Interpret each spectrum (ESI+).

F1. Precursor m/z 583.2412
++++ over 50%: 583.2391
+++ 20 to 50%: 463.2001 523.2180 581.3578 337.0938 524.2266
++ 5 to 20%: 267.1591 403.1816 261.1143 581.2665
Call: Neutral losses: C2H4O2 to 523.2180, C6H12O6 to 403.1816. Formula: undetermined. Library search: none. Elutes at 273 s.

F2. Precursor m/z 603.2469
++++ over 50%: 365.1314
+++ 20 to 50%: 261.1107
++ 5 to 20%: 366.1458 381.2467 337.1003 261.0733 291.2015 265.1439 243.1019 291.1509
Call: Tentative composition C37H35N2O6+. Elutes at 273 s.
Assigned peaks: m/z 243.1019 C15H15O3+ | m/z 261.0733 C14H13O5+ | m/z 265.1439 C15H21O4+ | m/z 291.1509 C19H19N2O+

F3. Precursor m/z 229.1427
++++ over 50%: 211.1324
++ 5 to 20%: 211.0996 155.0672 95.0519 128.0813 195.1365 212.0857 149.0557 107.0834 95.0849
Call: Composition C12H21O4+; not identified further. A better scan would help confirm this. Elutes at 266 s.

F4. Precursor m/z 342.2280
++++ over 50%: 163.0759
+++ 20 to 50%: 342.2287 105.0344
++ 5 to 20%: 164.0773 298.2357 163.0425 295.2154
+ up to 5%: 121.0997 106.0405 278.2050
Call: Tentative composition C18H32NO5+. A better scan would help confirm this. Elutes at 272 s.
Assigned peaks: m/z 105.0344 C7H5O+ | m/z 121.0997 C9H13+ | m/z 163.0759 C10H11O2+ | m/z 298.2357 C17H32NO3+ (CO2 lost) | m/z 342.2287 precursor

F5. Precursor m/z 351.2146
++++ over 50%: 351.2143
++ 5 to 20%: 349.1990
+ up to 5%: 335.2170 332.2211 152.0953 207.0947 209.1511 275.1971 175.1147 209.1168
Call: Tentative composition C20H31O5+. A better scan would help confirm this. Elutes at 265 s.

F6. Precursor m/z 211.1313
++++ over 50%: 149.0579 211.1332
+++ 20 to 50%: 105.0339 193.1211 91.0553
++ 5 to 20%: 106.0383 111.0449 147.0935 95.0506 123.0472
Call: Composition C12H19O3+; not identified further. A better scan would help confirm this. Elutes at 267 s.

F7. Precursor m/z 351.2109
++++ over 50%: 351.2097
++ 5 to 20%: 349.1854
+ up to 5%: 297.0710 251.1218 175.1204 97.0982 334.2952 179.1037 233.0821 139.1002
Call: Formula: undetermined. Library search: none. Elutes at 267 s.

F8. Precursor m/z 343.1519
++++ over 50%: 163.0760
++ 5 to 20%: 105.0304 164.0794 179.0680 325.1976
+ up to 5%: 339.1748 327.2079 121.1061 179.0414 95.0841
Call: Tentatively Di(propylene glycol) dibenzoate, CC(COCC(C)OC(=O)c1ccccc1)OC(=O)c1ccccc1 (C20H22O5, [M+H]+). Elutes at 268 s.
Assigned peaks: m/z 163.0760 C10H11O2+
Ranked candidates for C20H22O5 [M+H]+: Di(propylene glycol) dibenzoate, CC(COCC(C)OC(=O)c1ccccc1)OC(=O)c1ccccc1 (52%) | 2-(2-benzoyloxypropoxy)propyl benzoate, CC(COC(=O)c1ccccc1)OCC(C)OC(=O)c1ccccc1 (5%) | something else (43%)

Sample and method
Organism or sample type: Homo sapiens
Mass spectrometer: maXis
Study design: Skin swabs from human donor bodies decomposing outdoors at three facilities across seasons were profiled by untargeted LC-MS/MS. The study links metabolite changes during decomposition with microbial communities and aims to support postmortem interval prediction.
This injection: extract: 80% methanol; clinical group: deceased; treatment: decomposition of donor body outdoors; material: skin swab; method: reverse phase C18, positive ESI, maXis II
Project: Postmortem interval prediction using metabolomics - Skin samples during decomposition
